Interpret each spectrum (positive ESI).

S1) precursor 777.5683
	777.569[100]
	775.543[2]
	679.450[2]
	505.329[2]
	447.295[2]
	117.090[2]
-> [M+Na]+ of C40H82O12; a weak lead is CCCCCCCCCCCCCCCCCCOCCOCCOCCOCCOCCOCCOCCOCCOCCOCCOCCO or something close to it. This ion alone may not settle the call. Observed at 11.3 min.
Peaks: 117.090 C6H13O2+ | 447.295 C21H44NaO8+ | 505.329 C24H50NaO9+ | 777.569 precursor

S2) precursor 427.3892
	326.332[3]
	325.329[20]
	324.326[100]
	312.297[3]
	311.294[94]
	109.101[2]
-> [M+H]+ of C25H50N2O3; a weak lead is carboxymethyl-dimethyl-[3-(octadecanoylamino)propyl]azanium, CCCCCCCCCCCCCCCCCC(=O)NCCC[N+](C)(C)CC(=O)[O-] or something close to it. Observed at 8.5 min.
Peaks: 311.294 C20H39O2+ | 324.326 C21H42NO+
Ranked candidates for C25H50N2O3 [M+H]+: carboxymethyl-dimethyl-[3-(octadecanoylamino)propyl]azanium, CCCCCCCCCCCCCCCCCC(=O)NCCC[N+](C)(C)CC(=O)[O-]: 0.53 | none of these: 0.47

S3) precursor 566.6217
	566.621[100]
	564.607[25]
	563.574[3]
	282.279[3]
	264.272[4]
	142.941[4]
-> Best ion formula, uncertain: C38H80NO+. A better scan would help confirm this. Observed at 11.3 min.

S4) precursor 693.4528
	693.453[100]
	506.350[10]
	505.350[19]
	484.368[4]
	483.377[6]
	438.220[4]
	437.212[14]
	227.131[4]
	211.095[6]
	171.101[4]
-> Best ion formula, uncertain: C37H66NaO10+. Observed at 11.0 min.
Peaks: 171.101 C9H15O3+ | 437.212 C21H34NaO8+ | 483.377 C30H52NaO3+ | 693.453 precursor

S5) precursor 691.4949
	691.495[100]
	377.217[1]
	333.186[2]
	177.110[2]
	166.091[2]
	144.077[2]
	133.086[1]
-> Likely formula C35H72O11 ([M+Na]+, ion C35H72NaO11+). Likely class: Organooxygen compounds. Observed at 9.9 min.
Peaks: 133.086 C6H13O3+ | 177.110 C8H17O4+ | 691.495 precursor
Ranked candidates for C35H72O11 [M+Na]+: CCCCCCCCCCCCCCCOCCOCCOCCOCCOCCOCCOCCOCCOCCOCCO: 0.45 | CCCCCCCCCCCCCOCCOCCOCCOCCOCCOCCOCCOCCOCCOCCOCC: 0.09 | CCCCCCCCCCCCOCC(C)OCC(C)OCC(C)OCCOCCOCCOCCOCCOCCOCCO: 0.05 | none of these: 0.41

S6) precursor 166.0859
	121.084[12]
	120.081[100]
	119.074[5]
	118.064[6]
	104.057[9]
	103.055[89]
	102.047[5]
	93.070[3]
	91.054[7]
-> Tentatively Phenylalanine, NC(Cc1ccccc1)C(=O)O (C9H11NO2, [M+H]+). Observed at 0.8 min.
Peaks: 91.054 C7H7+ (C2H5NO2 lost) | 103.055 C8H7+ (CH5NO2 lost) | 118.064 C8H8N+ (CH4O2 lost) | 120.081 C8H10N+ (CH2O2 lost)
Ranked candidates for C9H11NO2 [M+H]+: Phenylalanine, NC(Cc1ccccc1)C(=O)O: 0.67 | none of these: 0.33

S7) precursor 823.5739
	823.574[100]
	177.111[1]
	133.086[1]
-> Best ion formula, uncertain: C41H84NaO14+. Observed at 9.9 min.
Peaks: 133.086 C6H13O3+ | 177.111 C8H17O4+ | 823.574 precursor
Ranked candidates for C41H84O14 [M+Na]+: CCCCCCCCCCCCCCCOCCOCCOCCOCCOCCOCCOCCOCCOCCOCCOCCOCCOCCO: 0.42 | none of these: 0.58

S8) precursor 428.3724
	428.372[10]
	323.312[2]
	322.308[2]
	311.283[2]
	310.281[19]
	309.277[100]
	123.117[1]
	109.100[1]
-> [M]+ of C25H50NO4; a weak lead is CCCCCCCCC=CCCCCCCCC(=O)OCC[N+](C)(CCO)CCO or something close to it. Observed at 8.0 min.
Peaks: 309.277 C20H37O2+ | 428.372 precursor
Ranked candidates for C25H50NO4 [M]+: CCCCCCCCC=CCCCCCCCC(=O)OCC[N+](C)(CCO)CCO: 0.59 | none of these: 0.41

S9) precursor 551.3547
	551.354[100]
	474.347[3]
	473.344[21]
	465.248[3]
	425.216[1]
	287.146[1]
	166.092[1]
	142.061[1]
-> Best ion formula, uncertain: C29H52NaO8+. Observed at 8.4 min.

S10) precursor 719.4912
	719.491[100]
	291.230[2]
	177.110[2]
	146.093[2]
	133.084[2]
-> Best ion formula, uncertain: C36H72NaO12+. This ion alone may not settle the call. Observed at 8.4 min.
Peaks: 133.084 C6H13O3+ | 719.491 precursor

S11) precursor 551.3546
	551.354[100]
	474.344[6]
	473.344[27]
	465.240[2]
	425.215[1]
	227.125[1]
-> Best ion formula, uncertain: C29H52NaO8+. Observed at 8.5 min.

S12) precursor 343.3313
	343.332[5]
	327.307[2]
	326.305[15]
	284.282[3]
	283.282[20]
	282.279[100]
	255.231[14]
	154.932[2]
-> Likely formula C20H42N2O2 ([M+H]+, ion C20H43N2O2+). Observed at 7.3 min.
Peaks: 255.231 C16H31O2+ (C4H12N2 lost) | 282.279 C18H36NO+ (C2H7NO lost) | 326.305 C20H40NO2+ (NH3 lost) | 343.332 precursor
Ranked candidates for C20H42N2O2 [M+H]+: N-[2-(2-hydroxyethylamino)ethyl]hexadecanamide, CCCCCCCCCCCCCCCC(=O)NCCNCCO: 0.30 | CCCCCCCCCCCCCCCC(=O)N(CCN)CCO (in silico): 0.09 | none of these: 0.61

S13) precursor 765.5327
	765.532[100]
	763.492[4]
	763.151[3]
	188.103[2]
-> The ion is C38H78NaO13+. This ion alone may not settle the call. Observed at 9.4 min.

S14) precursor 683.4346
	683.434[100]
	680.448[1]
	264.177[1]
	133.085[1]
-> Best ion formula, uncertain: C37H63O11+. A better scan would help confirm this. Observed at 8.4 min.

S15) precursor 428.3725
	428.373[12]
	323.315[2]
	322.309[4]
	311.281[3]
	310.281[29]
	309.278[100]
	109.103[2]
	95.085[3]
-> [M]+ of C25H50NO4; a weak lead is CCCCCCCCC=CCCCCCCCC(=O)OCC[N+](C)(CCO)CCO or something close to it. Observed at 8.1 min.
Peaks: 309.278 C20H37O2+ | 428.373 precursor
Ranked candidates for C25H50NO4 [M]+: CCCCCCCCC=CCCCCCCCC(=O)OCC[N+](C)(CCO)CCO: 0.59 | none of these: 0.41

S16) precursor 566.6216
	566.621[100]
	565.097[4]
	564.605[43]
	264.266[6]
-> Best ion formula, uncertain: C38H80NO+. A better scan would help confirm this. Observed at 11.3 min.

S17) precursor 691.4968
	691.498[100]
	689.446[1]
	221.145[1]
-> Best ion formula, uncertain: C35H72NaO11+. A better scan would help confirm this. Observed at 10.0 min.

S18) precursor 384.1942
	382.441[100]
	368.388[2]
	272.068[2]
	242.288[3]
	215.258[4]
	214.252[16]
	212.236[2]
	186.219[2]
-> Best ion formula, uncertain: C24H27NNaO2+. This ion alone may not settle the call. Some main peaks are unassigned, so the spectrum may be mixed. Observed at 9.7 min.

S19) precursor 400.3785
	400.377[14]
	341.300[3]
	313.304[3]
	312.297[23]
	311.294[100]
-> Likely formula C24H50NO3 ([M]+, ion C24H50NO3+). Observed at 8.7 min.
Peaks: 311.294 C20H39O2+ (C4H11NO lost) | 400.377 precursor

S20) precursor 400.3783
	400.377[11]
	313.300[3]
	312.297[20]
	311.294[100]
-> [M]+ of C24H50NO3; a weak lead is 2-hydroxyethyl-dimethyl-(2-octadecanoyloxyethyl)azanium, CCCCCCCCCCCCCCCCCC(=O)OCC[N+](C)(C)CCO or something close to it. Observed at 8.7 min.
Peaks: 311.294 C20H39O2+ (C4H11NO lost) | 400.377 precursor
Ranked candidates for C24H50NO3 [M]+: 2-hydroxyethyl-dimethyl-(2-octadecanoyloxyethyl)azanium, CCCCCCCCCCCCCCCCCC(=O)OCC[N+](C)(C)CCO: 0.59 | none of these: 0.41

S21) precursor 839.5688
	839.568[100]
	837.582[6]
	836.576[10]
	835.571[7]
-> Best ion formula, uncertain: C41H84NaO15+. A better scan would help confirm this. Observed at 9.0 min.

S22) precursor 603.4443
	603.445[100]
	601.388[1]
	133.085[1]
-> Likely formula C31H64O9 ([M+Na]+, ion C31H64NaO9+). A better scan would help confirm this. Observed at 10.0 min.
Ranked candidates for C31H64O9 [M+Na]+: CCCCCCCCCCCCCOCCOCCOCCOCCOCCOCCOCCOCCOCC: 0.12 | CCCCCCCCCCCCCCCOCCOCCOCCOCCOCCOCCOCCOCCO: 0.04 | CCCCCCCCCCCCOCC(C)OCC(C)OCC(C)OCCOCCOCCOCCOCCO: 0.03 | none of these: 0.81

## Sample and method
Organism listed for the study: Homo sapiens
Acquired on: maXis
Sample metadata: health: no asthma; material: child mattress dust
Study: Mattress Dust
Keywords: asthma
